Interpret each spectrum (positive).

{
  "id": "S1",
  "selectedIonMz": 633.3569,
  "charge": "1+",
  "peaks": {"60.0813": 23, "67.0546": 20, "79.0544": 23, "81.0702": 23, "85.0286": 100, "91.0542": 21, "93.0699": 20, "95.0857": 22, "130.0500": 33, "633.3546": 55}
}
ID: Low-mass fragments fit 130.0500 C5H8NO3+, 95.0857 C7H11+, 93.0699 C7H9+, 91.0542 C7H7+, 85.0286 C4H5O2+, 81.0702 C6H9+, 79.0544 C6H7+, 67.0546 C5H7+, 60.0813 C3H10N+. Possible markers: 91.0542 (benzyl or tropylium), 85.0286 (the acylcarnitine marker). Observed at 4.8 min.

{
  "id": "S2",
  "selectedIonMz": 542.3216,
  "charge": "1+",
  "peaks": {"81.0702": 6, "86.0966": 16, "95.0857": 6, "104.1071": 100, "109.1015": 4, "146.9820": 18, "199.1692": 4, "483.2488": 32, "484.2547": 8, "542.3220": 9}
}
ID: Ion C26H50NNaO7P+, likely [M+Na]+ of C26H50NO7P; structure open. Class: Glycerophospholipids. Estimated probability 0.95. Observed at 5.1 min.
Annotated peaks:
- 81.0702 = C6H9+
- 86.0966 = C5H12N+
- 95.0857 = C7H11+
- 104.1071 = C5H14NO+
- 109.1015 = C8H13+
- 146.9820 = C2H5NaO4P+
- 199.1692 = C12H23O2+
- 483.2488 = C23H41NaO7P+ loss of C3H9N
- 542.3220 = C26H50NNaO7P+ precursor

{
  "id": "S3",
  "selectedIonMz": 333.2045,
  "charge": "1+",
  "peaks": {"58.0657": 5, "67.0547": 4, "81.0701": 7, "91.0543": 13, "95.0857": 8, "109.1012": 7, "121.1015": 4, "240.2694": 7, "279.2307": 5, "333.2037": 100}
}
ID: Ion C18H30NaO4+, likely [M+Na]+ of C18H30O4; structure open. Estimated probability 0.76. Observed at 5.1 min.
Annotated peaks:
- 67.0547 = C5H7+
- 81.0701 = C6H9+
- 91.0543 = C7H7+
- 95.0857 = C7H11+
- 109.1012 = C8H13+
- 333.2037 = C18H30NaO4+ precursor

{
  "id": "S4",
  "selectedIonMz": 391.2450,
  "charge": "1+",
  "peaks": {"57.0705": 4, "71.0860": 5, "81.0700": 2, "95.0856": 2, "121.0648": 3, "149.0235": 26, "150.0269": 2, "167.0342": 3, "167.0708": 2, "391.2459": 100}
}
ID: Ion C21H36NaO5+, likely [M+Na]+ of C21H36O5; structure open. This scan alone may not settle the call. Estimated probability 0.88. Observed at 5.1 min.
Annotated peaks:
- 57.0705 = C4H9+
- 71.0860 = C5H11+
- 81.0700 = C6H9+
- 95.0856 = C7H11+
- 121.0648 = C8H9O+
- 149.0235 = C8H5O3+
- 167.0342 = C8H7O4+
- 167.0708 = C9H11O3+
- 391.2459 = C21H36NaO5+ precursor

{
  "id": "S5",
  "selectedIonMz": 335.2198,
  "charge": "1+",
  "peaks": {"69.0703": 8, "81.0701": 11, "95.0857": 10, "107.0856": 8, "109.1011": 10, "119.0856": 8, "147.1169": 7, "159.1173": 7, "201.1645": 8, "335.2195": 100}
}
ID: Ion C18H32NaO4+, likely [M+Na]+ of C18H32O4; structure open. This scan alone may not settle the call. Estimated probability 0.79. Observed at 5.1 min.
Annotated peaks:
- 69.0703 = C5H9+
- 81.0701 = C6H9+
- 95.0857 = C7H11+
- 107.0856 = C8H11+
- 109.1011 = C8H13+
- 119.0856 = C9H11+
- 147.1169 = C11H15+ loss of C7H17NaO4
- 159.1173 = C12H15+ loss of C6H17NaO4
- 201.1645 = C15H21+ loss of C3H11NaO4
- 335.2195 = C18H32NaO4+ precursor

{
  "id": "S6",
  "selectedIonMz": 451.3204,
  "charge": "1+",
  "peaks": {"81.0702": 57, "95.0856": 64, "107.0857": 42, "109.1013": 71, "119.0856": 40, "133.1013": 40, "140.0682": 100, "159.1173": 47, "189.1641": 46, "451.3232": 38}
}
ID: Composition C30H43O3+; not identified further. Estimated probability 1.00. Observed at 4.9 min.
Annotated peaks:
- 81.0702 = C6H9+
- 95.0856 = C7H11+
- 107.0857 = C8H11+
- 109.1013 = C8H13+
- 119.0856 = C9H11+
- 159.1173 = C12H15+
- 189.1641 = C14H21+
- 451.3232 = C30H43O3+ precursor

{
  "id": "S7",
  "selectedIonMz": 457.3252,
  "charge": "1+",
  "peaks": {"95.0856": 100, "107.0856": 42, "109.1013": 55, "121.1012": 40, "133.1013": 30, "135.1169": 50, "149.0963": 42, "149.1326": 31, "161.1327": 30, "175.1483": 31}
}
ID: Low-mass fragments fit 161.1327 C12H17+, 149.1326 C11H17+, 135.1169 C10H15+, 109.1013 C8H13+, 107.0856 C8H11+, 95.0856 C7H11+. Candidate ion formulas, none certain: C24H45N2O6+ (score 0.25, explains 100%). Observed at 5.1 min.

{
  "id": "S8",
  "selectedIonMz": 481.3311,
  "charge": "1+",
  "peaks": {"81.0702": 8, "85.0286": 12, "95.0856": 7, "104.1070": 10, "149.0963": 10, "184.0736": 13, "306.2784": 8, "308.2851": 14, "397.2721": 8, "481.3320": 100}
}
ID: Low-mass fragments fit 104.1070 C5H14NO+, 95.0856 C7H11+, 85.0286 C4H5O2+, 81.0702 C6H9+. Possible markers: 104.1070 (choline). Observed at 5.0 min.

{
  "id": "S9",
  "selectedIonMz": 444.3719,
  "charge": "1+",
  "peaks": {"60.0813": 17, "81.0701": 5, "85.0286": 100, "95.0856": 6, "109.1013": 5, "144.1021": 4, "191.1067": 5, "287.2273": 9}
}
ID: A weak lead: CAR 18:0;O, C25H49NO5, [M+H]+. Estimated probability 0.59. Observed at 4.8 min.
Annotated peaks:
- 60.0813 = C3H10N+
- 81.0701 = C6H9+
- 85.0286 = C4H5O2+
- 95.0856 = C7H11+
- 109.1013 = C8H13+
- 144.1021 = C7H14NO2+
- 191.1067 = C12H15O2+

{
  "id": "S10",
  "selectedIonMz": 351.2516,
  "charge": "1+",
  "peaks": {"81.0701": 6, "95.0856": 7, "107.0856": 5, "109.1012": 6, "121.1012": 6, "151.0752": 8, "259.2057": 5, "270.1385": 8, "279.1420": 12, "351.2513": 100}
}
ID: Ion formula probably C21H35O4+. This scan alone may not settle the call. Estimated probability 0.77. Observed at 4.9 min.
Annotated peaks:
- 81.0701 = C6H9+
- 95.0856 = C7H11+
- 107.0856 = C8H11+
- 109.1012 = C8H13+
- 151.0752 = C9H11O2+
- 259.2057 = C18H27O+ loss of C3H8O3
- 351.2513 = C21H35O4+ precursor

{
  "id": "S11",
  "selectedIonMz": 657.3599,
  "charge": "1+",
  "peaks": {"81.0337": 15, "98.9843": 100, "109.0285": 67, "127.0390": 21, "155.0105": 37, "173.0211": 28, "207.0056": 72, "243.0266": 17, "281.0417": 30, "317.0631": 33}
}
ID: Candidate ion formulas, none certain: C35H54NaO10+ (score 0.12, explains 100%). Observed at 5.1 min.

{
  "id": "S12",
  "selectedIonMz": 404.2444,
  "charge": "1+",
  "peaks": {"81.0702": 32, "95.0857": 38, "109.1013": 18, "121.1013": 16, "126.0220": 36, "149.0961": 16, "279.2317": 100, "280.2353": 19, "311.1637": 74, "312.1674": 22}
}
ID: Low-mass fragments fit 109.1013 C8H13+, 95.0857 C7H11+, 81.0702 C6H9+. Observed at 4.9 min.

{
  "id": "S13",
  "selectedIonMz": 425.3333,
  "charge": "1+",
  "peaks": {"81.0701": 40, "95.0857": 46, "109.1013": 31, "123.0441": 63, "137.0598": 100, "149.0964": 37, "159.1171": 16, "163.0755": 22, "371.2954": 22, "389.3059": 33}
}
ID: Low-mass fragments fit 159.1171 C12H15+, 109.1013 C8H13+, 95.0857 C7H11+, 81.0701 C6H9+. Observed at 5.0 min.

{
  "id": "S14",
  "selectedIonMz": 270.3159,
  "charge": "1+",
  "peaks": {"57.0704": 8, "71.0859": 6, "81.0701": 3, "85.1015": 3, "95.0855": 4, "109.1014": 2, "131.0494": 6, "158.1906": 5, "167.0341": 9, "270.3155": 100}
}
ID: Ion formula probably C18H40N+. Observed at 5.1 min.

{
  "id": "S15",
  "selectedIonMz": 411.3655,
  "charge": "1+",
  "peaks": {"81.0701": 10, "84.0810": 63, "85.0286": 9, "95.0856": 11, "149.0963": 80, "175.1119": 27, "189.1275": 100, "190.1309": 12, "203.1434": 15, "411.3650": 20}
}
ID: Low-mass fragments fit 95.0856 C7H11+, 85.0286 C4H5O2+, 84.0810 C5H10N+, 81.0701 C6H9+. Possible markers: 84.0810 (lysine or pipecolate immonium). Observed at 5.2 min.

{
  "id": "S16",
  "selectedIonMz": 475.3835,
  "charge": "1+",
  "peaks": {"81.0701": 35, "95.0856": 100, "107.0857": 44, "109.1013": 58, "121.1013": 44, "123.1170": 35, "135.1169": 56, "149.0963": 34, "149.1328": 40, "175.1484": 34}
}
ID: Low-mass fragments fit 149.1328 C11H17+, 135.1169 C10H15+, 123.1170 C9H15+, 109.1013 C8H13+, 107.0857 C8H11+, 95.0856 C7H11+, 81.0701 C6H9+. Candidate ion formulas, none certain: C27H55O4S+ (score 0.17, explains 100%). Observed at 5.1 min.

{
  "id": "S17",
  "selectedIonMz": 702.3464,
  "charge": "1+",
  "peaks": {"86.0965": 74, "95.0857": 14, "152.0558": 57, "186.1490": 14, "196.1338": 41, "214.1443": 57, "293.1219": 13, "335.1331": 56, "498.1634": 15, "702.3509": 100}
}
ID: Low-mass fragments fit 95.0857 C7H11+, 86.0965 C5H12N+. Observed at 5.0 min.

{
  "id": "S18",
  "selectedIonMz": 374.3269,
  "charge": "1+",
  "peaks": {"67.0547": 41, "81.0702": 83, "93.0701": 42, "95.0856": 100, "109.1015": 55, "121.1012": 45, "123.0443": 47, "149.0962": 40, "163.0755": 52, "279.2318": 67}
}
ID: Ion C21H44NO4+, likely [M+NH4]+ of C21H40O4; structure open. Estimated probability 0.87. Observed at 5.2 min.
Annotated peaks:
- 67.0547 = C5H7+
- 81.0702 = C6H9+
- 93.0701 = C7H9+
- 95.0856 = C7H11+
- 109.1015 = C8H13+
- 123.0443 = C7H7O2+
- 149.0962 = C10H13O+
- 279.2318 = C18H31O2+ loss of C3H13NO2

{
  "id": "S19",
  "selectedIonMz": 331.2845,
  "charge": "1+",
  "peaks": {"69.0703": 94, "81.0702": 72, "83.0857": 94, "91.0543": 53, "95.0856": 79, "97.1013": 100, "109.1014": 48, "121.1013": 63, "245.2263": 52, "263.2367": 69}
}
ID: Tentatively methyl 10,18-dihydroxyoctadecanoate, COC(=O)CCCCCCCCC(O)CCCCCCCCO or a related isomer (C19H38O4, [M+H]+). Class: Fatty Acyls. Estimated probability 0.51. Observed at 5.1 min.
Annotated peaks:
- 69.0703 = C5H9+
- 81.0702 = C6H9+
- 83.0857 = C6H11+
- 91.0543 = C7H7+
- 95.0856 = C7H11+
- 97.1013 = C7H13+
- 109.1014 = C8H13+
- 245.2263 = C18H29+ loss of CH10O4
- 263.2367 = C18H31O+ loss of CH8O3
Possible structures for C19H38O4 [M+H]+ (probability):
- methyl 9,18-dihydroxyoctadecanoate, COC(=O)CCCCCCCC(O)CCCCCCCCCO (0.18)
- methyl 10,18-dihydroxyoctadecanoate, COC(=O)CCCCCCCCC(O)CCCCCCCCO (0.16)
- methyl 9,10-dihydroxyoctadecanoate, CCCCCCCCC(O)C(O)CCCCCCCC(=O)OC (0.04)
- not listed (0.62)

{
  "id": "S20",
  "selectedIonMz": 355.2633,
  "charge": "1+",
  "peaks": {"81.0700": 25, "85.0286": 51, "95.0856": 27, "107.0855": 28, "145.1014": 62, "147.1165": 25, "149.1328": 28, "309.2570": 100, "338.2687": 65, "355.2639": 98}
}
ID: Tentatively 12-Ketolithocholic acid, CC(CCC(=O)O)C1CCC2C3CCC4CC(O)CCC4(C)C3CC(=O)C12C (C24H38O4, [M+H-2H2O]+). Estimated probability 0.68. Observed at 4.8 min.
Annotated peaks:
- 81.0700 = C6H9+
- 85.0286 = C4H5O2+
- 95.0856 = C7H11+
- 107.0855 = C8H11+
- 145.1014 = C11H13+
- 147.1165 = C11H15+
- 149.1328 = C11H17+
- 309.2570 = C23H33+ loss of CH2O2
- 355.2639 = C24H35O2+ precursor
Possible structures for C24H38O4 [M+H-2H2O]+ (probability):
- 12-Ketolithocholic acid, CC(CCC(=O)O)C1CCC2C3CCC4CC(O)CCC4(C)C3CC(=O)C12C (0.68)
- not listed (0.32)

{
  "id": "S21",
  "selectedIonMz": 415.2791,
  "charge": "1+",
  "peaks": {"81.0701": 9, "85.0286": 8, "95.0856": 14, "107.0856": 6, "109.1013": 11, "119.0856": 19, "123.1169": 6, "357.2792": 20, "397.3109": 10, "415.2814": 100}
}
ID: Likely ChenoDeoxyCholic acid, CC(CCC(=O)O)C1CCC2C3C(O)CC4CC(O)CCC4(C)C3CCC12C or a close isomer (C24H40O4, [M+Na]+). Class: Steroids and steroid derivatives. Estimated probability 0.81. Observed at 5.0 min.
Annotated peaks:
- 81.0701 = C6H9+
- 85.0286 = C4H5O2+
- 95.0856 = C7H11+
- 107.0856 = C8H11+
- 109.1013 = C8H13+
- 119.0856 = C9H11+
- 123.1169 = C9H15+
- 415.2814 = C24H40NaO4+ precursor
Possible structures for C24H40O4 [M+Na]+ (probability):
- Deoxycholic acid, CC(CCC(=O)O)C1CCC2C3CCC4CC(O)CCC4(C)C3CC(O)C12C (0.30)
- CC(CCC(=O)O)C1CCC2C3CCC4CC(O)CCC4(C)C3C(O)CC12C (0.07)
- ChenoDeoxyCholic acid, CC(CCC(=O)O)C1CCC2C3C(O)CC4CC(O)CCC4(C)C3CCC12C (0.07)
- not listed (0.56)

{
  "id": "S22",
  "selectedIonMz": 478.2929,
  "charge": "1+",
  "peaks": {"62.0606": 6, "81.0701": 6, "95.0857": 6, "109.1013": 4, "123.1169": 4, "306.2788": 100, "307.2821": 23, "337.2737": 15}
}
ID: Tentatively GP-NAE 18:2, CCCCCC=CCC=CCCCCCCCC(=O)NCCOP(=O)(O)OCC(O)CO or a related isomer (C23H44NO7P, [M+H]+). Class: Glycerophospholipids. Estimated probability 0.56. Observed at 5.0 min.
Annotated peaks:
- 62.0606 = C2H8NO+
- 81.0701 = C6H9+
- 95.0857 = C7H11+
- 109.1013 = C8H13+
- 123.1169 = C9H15+
- 306.2788 = C20H36NO+ loss of C3H9O6P
- 337.2737 = C21H37O3+ loss of C2H8NO4P
Possible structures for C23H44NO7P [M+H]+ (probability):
- GP-NAE 18:2, CCCCCC=CCC=CCCCCCCCC(=O)NCCOP(=O)(O)OCC(O)CO (0.56)
- not listed (0.44)

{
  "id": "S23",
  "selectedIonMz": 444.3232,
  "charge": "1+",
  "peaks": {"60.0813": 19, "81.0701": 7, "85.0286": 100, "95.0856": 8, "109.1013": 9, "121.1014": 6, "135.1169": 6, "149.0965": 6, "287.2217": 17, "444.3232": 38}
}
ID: Low-mass fragments fit 135.1169 C10H15+, 109.1013 C8H13+, 95.0856 C7H11+, 85.0286 C4H5O2+, 81.0701 C6H9+, 60.0813 C3H10N+. Possible markers: 85.0286 (the acylcarnitine marker). Candidate ion formulas, none certain: C24H47NO4P+ (score 0.20, explains 96%); C26H42N3O3+ (score 0.14, explains 96%). Observed at 4.9 min.

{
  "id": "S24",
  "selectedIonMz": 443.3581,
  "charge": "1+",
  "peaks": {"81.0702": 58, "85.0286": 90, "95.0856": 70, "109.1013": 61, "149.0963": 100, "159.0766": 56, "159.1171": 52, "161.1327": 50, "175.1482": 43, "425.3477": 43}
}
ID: Losses from the precursor: H2O to 425.3477. Candidate ion formulas, none certain: C23H47N4O4+ (score 0.71, explains 100%). The first would be C23H46N4O4 as [M+H]+. Under C23H47N4O4+: main product ions: 425.3477 C23H45N4O3+, 175.1482 C13H19+, 161.1327 C12H17+, 159.1171 C12H15+, 159.0766 C6H11N2O3+, 149.0963 C10H13O+, 109.1013 C8H13+, 95.0856 C7H11+, 85.0286 C4H5O2+, 81.0702 C6H9+. Observed at 5.0 min.

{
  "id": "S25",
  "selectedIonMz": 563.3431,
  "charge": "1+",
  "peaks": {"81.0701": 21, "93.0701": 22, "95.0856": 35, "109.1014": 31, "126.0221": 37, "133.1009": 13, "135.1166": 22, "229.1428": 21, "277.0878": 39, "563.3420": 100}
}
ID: Low-mass fragments fit 135.1166 C10H15+, 109.1014 C8H13+, 95.0856 C7H11+, 93.0701 C7H9+, 81.0701 C6H9+. Observed at 4.9 min.

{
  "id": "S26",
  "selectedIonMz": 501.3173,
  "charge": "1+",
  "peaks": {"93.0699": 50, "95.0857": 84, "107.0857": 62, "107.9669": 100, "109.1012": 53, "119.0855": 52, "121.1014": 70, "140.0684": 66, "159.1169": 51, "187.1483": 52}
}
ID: Ion formula probably C30H45O6+. This scan alone may not settle the call. Estimated probability 0.87. Observed at 4.9 min.
Annotated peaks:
- 93.0699 = C7H9+
- 95.0857 = C7H11+
- 107.0857 = C8H11+
- 109.1012 = C8H13+
- 119.0855 = C9H11+
- 159.1169 = C12H15+
- 187.1483 = C14H19+

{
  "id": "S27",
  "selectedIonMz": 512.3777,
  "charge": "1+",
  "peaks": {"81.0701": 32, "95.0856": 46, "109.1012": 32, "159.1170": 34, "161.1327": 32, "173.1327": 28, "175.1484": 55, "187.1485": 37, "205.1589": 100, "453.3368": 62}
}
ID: Low-mass fragments fit 173.1327 C13H17+, 161.1327 C12H17+, 159.1170 C12H15+, 109.1012 C8H13+, 95.0856 C7H11+, 81.0701 C6H9+. Observed at 4.8 min.

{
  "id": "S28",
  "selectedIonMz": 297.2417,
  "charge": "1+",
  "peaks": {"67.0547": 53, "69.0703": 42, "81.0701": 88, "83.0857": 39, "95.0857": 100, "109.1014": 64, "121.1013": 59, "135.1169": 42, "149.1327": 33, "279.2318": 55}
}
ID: A weak lead: FA 18:1;O2, C18H34O4, [M+H-H2O]+. Estimated probability 0.54. Observed at 5.1 min.
Annotated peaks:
- 67.0547 = C5H7+
- 69.0703 = C5H9+
- 81.0701 = C6H9+
- 83.0857 = C6H11+
- 95.0857 = C7H11+
- 109.1014 = C8H13+ loss of C10H20O3
- 135.1169 = C10H15+ loss of C8H18O3
- 149.1327 = C11H17+ loss of C7H16O3
- 279.2318 = C18H31O2+ loss of H2O

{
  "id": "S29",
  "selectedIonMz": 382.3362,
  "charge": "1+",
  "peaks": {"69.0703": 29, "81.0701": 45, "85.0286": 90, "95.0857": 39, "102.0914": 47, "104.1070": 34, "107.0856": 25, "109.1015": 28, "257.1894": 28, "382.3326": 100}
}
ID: Low-mass fragments fit 109.1015 C8H13+, 107.0856 C8H11+, 104.1070 C5H14NO+, 95.0857 C7H11+, 85.0286 C4H5O2+, 81.0701 C6H9+, 69.0703 C5H9+. Possible markers: 104.1070 (choline). Observed at 4.8 min.

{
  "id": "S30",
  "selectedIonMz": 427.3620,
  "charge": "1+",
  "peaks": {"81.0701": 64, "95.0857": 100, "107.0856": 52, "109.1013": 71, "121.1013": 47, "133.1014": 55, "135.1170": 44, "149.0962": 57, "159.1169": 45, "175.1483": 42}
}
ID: Low-mass fragments fit 159.1169 C12H15+, 135.1170 C10H15+, 109.1013 C8H13+, 107.0856 C8H11+, 95.0857 C7H11+, 81.0701 C6H9+. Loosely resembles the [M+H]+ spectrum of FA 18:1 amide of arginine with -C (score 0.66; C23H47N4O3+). Observed at 5.1 min.

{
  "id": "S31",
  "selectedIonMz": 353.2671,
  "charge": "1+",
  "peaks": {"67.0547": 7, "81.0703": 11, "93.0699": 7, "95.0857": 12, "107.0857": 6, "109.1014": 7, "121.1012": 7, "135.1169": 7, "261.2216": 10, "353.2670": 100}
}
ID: A weak lead: MG 18:3, C21H36O4, [M+H]+. Estimated probability 0.57. Observed at 5.1 min.
Annotated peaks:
- 67.0547 = C5H7+
- 81.0703 = C6H9+
- 93.0699 = C7H9+
- 95.0857 = C7H11+
- 107.0857 = C8H11+
- 109.1014 = C8H13+
- 135.1169 = C10H15+
- 261.2216 = C18H29O+ loss of C3H8O3
- 353.2670 = C21H37O4+ precursor

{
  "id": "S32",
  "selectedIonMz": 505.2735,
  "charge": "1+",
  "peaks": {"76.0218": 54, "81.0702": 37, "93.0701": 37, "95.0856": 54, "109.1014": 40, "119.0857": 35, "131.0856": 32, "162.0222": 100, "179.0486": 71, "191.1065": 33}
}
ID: Ion formula probably C27H41N2O5S+. Estimated probability 0.64. Observed at 4.9 min.
Annotated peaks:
- 76.0218 = C2H6NS+
- 81.0702 = C6H9+
- 93.0701 = C7H9+
- 95.0856 = C7H11+
- 109.1014 = C8H13+
- 119.0857 = C9H11+
- 131.0856 = C10H11+
- 162.0222 = C5H8NO3S+
- 191.1065 = C12H15O2+

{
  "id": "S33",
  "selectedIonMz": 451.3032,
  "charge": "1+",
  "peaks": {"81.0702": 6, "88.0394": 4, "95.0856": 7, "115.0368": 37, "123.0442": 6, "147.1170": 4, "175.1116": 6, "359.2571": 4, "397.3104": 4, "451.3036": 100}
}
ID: Ion formula probably C24H44NaO6+. This scan alone may not settle the call. Estimated probability 0.76. Observed at 5.2 min.
Annotated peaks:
- 81.0702 = C6H9+
- 95.0856 = C7H11+
- 115.0368 = C3H8NaO3+
- 123.0442 = C7H7O2+
- 147.1170 = C11H15+
- 175.1116 = C12H15O+
- 451.3036 = C24H44NaO6+ precursor

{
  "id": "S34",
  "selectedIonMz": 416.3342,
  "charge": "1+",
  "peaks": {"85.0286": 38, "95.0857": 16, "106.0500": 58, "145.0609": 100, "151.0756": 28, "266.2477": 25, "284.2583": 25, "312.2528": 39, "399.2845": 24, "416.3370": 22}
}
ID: Ion formula probably C23H46NO5+. This scan alone may not settle the call. Estimated probability 0.80. Observed at 5.0 min.
Annotated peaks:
- 85.0286 = C4H5O2+
- 95.0857 = C7H11+
- 106.0500 = C3H8NO3+
- 151.0756 = C9H11O2+
- 266.2477 = C17H32NO+ loss of C6H14O4
- 284.2583 = C17H34NO2+ loss of C6H12O3
- 312.2528 = C18H34NO3+ loss of C5H12O2
- 416.3370 = C23H46NO5+ precursor

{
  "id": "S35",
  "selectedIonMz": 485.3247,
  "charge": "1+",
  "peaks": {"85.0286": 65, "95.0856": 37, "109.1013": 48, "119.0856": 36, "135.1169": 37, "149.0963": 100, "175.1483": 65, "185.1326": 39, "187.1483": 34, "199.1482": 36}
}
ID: Ion C30H45O5+, likely [M+H]+ of C30H44O5; structure open. Class: Prenol lipids. Estimated probability 0.72. Observed at 4.9 min.
Annotated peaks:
- 85.0286 = C4H5O2+
- 95.0856 = C7H11+
- 109.1013 = C8H13+
- 119.0856 = C9H11+
- 135.1169 = C10H15+
- 149.0963 = C10H13O+
- 175.1483 = C13H19+
- 185.1326 = C14H17+
- 187.1483 = C14H19+
- 199.1482 = C15H19+

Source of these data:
Organism or sample type: Mus musculus
Acquired on: Q Exactive
Preparation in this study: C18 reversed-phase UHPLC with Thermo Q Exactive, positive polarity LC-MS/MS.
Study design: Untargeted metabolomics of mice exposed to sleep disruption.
Strain: C57BL/6N
Method: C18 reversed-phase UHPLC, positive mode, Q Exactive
Treatment: sleep disruption (group not specified)
Dataset: ONR MouseStudy
Keywords: Sleep disruption
Repository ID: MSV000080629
